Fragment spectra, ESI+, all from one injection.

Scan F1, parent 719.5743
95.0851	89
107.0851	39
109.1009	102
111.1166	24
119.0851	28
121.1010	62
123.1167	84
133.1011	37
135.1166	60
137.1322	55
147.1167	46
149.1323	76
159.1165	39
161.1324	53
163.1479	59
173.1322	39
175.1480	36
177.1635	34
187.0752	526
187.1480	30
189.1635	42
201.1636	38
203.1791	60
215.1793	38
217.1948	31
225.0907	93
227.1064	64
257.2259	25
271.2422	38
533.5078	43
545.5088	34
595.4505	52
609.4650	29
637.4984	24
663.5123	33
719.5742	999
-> C51H75O2+; most likely C51H74O2 as [M+H]+. No structure assigned. Class: Prenol lipids. Eluted at 26.4 min.
Fragment ions: 95.0851 C7H11+; 107.0851 C8H11+; 109.1009 C8H13+; 111.1166 C8H15+; 119.0851 C9H11+; 121.1010 C9H13+; 123.1167 C9H15+; 133.1011 C10H13+; 135.1166 C10H15+; 137.1322 C10H17+; 147.1167 C11H15+; 149.1323 C11H17+; 159.1165 C12H15+; 161.1324 C12H17+; 163.1479 C12H19+; 173.1322 C13H17+; 175.1480 C13H19+; 177.1635 C13H21+; 187.0752 C12H11O2+; 187.1480 C14H19+; 189.1635 C14H21+; 201.1636 C15H21+; 203.1791 C15H23+; 215.1793 C16H23+; 217.1948 C16H25+; 225.0907 C15H13O2+; 227.1064 C15H15O2+; 257.2259 C19H29+; 271.2422 C20H31+; 533.5078 C39H65+; 545.5088 C40H65+; 595.4505 C42H59O2+; 609.4650 C43H61O2+; 637.4984 C45H65O2+ (loss of C6H10); 663.5123 C47H67O2+ (loss of C4H8); 719.5742 precursor
Ranked candidates for C51H74O2 [M+H]+: CC(C)=CCCC(C)=CCCC(C)=CCCC(C)=CCCC(C)=CCCC(C)=CCCC(C)=CCCC(C)CCC1=C(C)C(=O)c2ccccc2C1=O 29%; none of these 71%

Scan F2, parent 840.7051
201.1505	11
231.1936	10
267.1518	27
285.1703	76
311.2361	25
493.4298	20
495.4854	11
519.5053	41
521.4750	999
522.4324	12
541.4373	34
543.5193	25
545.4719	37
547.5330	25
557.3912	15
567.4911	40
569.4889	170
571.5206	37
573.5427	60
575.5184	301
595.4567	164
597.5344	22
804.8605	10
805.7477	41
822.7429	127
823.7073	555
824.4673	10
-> Tentative composition C53H94NO6+. A better scan would help confirm this. Eluted at 26.4 min.

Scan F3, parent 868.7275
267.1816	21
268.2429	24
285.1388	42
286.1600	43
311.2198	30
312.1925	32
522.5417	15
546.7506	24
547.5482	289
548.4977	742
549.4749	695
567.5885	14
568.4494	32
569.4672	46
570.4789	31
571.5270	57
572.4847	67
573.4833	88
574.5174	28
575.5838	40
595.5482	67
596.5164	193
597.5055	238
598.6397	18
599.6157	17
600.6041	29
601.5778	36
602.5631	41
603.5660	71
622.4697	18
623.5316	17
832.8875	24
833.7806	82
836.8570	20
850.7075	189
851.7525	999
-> Tentative composition C55H96NO6+. The selected precursor is its M+2 isotope peak. Eluted at 26.4 min.

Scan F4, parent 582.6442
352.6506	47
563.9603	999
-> Reads as inorganic or metal-containing ion. A better scan would help confirm this. Eluted at 26.4 min.

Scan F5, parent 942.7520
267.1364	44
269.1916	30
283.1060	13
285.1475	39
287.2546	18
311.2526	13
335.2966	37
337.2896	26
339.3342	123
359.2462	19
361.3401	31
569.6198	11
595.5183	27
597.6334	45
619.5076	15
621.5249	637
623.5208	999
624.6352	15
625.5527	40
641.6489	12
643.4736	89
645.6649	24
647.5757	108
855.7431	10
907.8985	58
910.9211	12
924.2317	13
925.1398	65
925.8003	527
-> Tentative composition C61H100NO6+. Class: Glycerolipids. Eluted at 26.5 min.
Fragment ions: 267.1364 C18H19O2+; 597.6334 C43H81+; 623.5208 C38H71O6+; 625.5527 C42H73O3+; 647.5757 C45H75O2+

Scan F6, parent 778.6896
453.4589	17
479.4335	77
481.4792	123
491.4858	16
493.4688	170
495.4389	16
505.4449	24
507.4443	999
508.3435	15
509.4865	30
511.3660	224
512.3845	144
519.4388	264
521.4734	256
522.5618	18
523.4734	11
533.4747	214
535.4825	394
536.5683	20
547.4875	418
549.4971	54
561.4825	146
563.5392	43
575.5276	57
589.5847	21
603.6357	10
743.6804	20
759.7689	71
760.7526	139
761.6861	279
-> Tentative composition C48H92NO6+. Eluted at 26.5 min.

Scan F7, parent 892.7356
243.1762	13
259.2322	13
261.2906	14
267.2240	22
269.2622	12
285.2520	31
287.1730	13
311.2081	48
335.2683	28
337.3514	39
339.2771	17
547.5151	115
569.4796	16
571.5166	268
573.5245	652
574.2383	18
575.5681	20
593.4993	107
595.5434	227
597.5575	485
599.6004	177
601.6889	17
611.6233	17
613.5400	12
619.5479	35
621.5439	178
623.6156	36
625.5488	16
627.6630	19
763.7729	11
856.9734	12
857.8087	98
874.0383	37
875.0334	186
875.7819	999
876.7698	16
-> Tentative composition C57H98NO6+. Class: Glycerolipids. Eluted at 26.5 min.
Fragment ions: 573.5245 C38H69O3+; 593.4993 C36H67NO5+•; 595.5434 C41H71O2+; 597.5575 C41H73O2+; 599.6004 C41H77NO+•; 621.5439 C39H73O5+

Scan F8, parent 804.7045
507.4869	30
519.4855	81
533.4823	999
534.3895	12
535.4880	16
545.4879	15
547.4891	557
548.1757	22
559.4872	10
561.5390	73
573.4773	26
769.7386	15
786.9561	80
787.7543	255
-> The ion is C50H94NO6+. A better scan would help confirm this. Eluted at 26.5 min.

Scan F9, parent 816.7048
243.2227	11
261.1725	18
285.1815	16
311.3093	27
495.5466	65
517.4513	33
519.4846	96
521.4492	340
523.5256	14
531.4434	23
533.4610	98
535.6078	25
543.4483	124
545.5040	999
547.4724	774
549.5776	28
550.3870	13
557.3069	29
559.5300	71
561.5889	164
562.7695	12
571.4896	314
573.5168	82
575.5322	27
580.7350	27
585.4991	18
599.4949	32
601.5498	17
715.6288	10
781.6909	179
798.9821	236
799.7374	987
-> Tentative composition C51H94NO6+. Eluted at 26.5 min.

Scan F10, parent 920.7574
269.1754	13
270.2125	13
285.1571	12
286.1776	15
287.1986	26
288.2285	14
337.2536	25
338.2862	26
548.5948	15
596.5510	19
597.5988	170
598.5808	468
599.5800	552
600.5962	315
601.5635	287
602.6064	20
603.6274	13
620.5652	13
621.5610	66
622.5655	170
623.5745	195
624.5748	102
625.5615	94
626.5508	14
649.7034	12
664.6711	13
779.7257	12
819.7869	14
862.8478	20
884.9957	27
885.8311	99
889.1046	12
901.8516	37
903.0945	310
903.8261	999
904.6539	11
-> Tentative composition C59H100NO6+. The selected precursor is its M+2 isotope peak. Eluted at 26.5 min.

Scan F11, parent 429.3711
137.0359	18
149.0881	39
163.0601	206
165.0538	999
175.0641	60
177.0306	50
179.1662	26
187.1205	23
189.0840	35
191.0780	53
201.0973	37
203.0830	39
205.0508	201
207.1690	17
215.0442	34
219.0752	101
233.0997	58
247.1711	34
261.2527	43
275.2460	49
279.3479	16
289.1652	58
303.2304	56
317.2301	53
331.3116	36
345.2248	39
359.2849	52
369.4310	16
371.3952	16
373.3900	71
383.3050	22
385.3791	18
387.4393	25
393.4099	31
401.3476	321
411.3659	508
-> The ion is C29H49O2+. A better scan would help confirm this. Much of the strong signal is not assigned to this ion. Eluted at 26.5 min.

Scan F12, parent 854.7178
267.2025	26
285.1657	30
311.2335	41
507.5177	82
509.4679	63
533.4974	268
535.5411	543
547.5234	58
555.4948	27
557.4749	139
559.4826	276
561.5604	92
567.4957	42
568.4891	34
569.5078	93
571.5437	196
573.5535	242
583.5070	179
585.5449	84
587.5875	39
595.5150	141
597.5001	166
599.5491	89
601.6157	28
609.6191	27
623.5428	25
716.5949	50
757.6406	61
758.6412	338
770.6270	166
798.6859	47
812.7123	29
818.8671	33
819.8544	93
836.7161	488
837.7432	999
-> Tentative composition C54H96NO6+. A better scan would help confirm this. Eluted at 26.6 min.

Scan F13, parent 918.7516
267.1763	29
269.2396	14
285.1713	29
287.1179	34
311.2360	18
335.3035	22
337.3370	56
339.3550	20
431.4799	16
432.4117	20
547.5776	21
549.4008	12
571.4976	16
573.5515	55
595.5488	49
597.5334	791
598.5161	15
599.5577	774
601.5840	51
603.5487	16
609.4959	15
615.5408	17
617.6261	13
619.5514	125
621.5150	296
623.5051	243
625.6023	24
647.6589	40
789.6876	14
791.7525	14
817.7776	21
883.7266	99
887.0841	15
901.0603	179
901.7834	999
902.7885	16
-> Tentative composition C59H100NO6+. Eluted at 26.6 min.

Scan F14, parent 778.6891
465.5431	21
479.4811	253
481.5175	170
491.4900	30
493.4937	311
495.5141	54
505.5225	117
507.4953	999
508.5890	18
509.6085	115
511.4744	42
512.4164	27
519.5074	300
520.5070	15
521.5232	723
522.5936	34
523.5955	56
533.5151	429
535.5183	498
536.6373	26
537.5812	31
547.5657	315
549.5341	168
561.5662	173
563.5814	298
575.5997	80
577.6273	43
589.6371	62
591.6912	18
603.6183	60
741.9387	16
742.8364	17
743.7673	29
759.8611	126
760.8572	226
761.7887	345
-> Tentative composition C48H92NO6+. A better scan would help confirm this. Eluted at 26.6 min.

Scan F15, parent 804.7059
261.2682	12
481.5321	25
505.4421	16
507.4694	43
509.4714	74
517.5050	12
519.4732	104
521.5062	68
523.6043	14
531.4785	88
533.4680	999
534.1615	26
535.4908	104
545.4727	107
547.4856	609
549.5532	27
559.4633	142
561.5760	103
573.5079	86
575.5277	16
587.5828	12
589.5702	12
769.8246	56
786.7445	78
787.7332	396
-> The ion is C50H94NO6+. A better scan would help confirm this. Eluted at 26.6 min.

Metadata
Source given for the study: soil microbial community
Mass spectrometer: LTQ Orbitrap Velos Pro
Run details: material: arid grassland soil; method: LC-MS/MS positive mode, reversed-phase lipidomics; treatment: rewetting with water to 19% gravimetric water; time: 180 min after wet-up
Data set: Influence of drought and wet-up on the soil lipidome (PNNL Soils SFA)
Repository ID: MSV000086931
